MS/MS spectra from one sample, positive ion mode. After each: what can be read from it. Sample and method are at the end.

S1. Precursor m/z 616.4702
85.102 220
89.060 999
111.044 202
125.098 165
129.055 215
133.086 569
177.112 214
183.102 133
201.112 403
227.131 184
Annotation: Fragments with one fitting formula: 133.086 C6H13O3+, 129.055 C6H9O3+, 111.044 C6H7O2+, 89.060 C4H9O2+, 85.102 C6H13+. Commonly read as 133.086 (polyethylene glycol unit), 89.060 (polyethylene glycol unit), though other structures fit. RT 5.2 min.

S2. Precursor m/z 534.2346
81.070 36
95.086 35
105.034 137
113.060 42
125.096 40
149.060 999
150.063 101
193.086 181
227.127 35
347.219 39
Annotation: Likely formula C27H32O10 ([M+NH4]+, ion C27H36NO10+). Likely class: Benzene and substituted derivatives. (p = 0.90). RT 5.2 min.
Candidates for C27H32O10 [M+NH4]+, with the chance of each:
  0.17 O=C(CCCC(=O)OCCOCCOC(=O)c1ccccc1)OCCOCCOC(=O)c1ccccc1 (in silico)
  0.03 CC(CC(=O)OCCOCCOC(=O)c1ccccc1)C(=O)OCCOCCOC(=O)c1ccccc1 (in silico)
  0.80 none of these

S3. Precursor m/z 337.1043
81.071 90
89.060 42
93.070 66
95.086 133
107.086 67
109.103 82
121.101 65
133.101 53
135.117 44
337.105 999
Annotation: Assigned ions: 135.117 C10H15+, 133.101 C10H13+, 107.086 C8H11+, 95.086 C7H11+, 93.070 C7H9+, 81.071 C6H9+. Likely formula C18H18O5 ([M+Na]+, ion C18H18NaO5+). (p = 0.75). RT 5.2 min.

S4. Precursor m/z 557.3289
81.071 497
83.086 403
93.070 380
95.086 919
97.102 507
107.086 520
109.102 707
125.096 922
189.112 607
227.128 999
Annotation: Fragments with one fitting formula: 109.102 C8H13+, 107.086 C8H11+, 97.102 C7H13+, 95.086 C7H11+, 81.071 C6H9+. RT 5.2 min.

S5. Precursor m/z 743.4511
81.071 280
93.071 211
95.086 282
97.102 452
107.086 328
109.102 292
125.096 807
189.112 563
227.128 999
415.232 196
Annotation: Tentative formulas, best first: C46H63O8+, score 0.54. The first would be C46H62O8 as [M+H]+. Assuming C46H63O8+: peaks explained: 227.128 C12H19O4+, 189.112 C9H17O4+, 109.102 C8H13+, 107.086 C8H11+, 97.102 C7H13+, 95.086 C7H11+. RT 5.2 min.

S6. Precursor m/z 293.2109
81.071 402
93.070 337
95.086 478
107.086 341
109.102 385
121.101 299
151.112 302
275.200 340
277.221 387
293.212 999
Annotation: Mass differences fit H2O to 275.200. Main product ions: 109.102 C8H13+, 95.086 C7H11+, 81.071 C6H9+. Tentative composition C18H29O3+. (p = 0.78). RT 5.2 min.

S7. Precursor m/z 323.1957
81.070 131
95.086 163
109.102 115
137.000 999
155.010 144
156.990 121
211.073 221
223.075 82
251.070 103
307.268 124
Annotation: Ion formula C17H27N2O4+; adduct and structure open. This scan alone may not settle the call. Some main peaks are unassigned, so the spectrum may be mixed. RT 5.2 min.

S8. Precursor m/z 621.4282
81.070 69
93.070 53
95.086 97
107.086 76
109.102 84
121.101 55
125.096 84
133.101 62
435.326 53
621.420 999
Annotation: Fragments with one fitting formula: 133.101 C10H13+, 109.102 C8H13+, 107.086 C8H11+, 95.086 C7H11+, 81.070 C6H9+. RT 5.2 min.

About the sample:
Listed for the study as a whole: Homo sapiens, environmental samples
Mass spectrometer: Orbitrap (Q-Exactive)
Preparation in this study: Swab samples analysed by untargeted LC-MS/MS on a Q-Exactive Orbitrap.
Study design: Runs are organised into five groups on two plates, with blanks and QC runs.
Material: swab
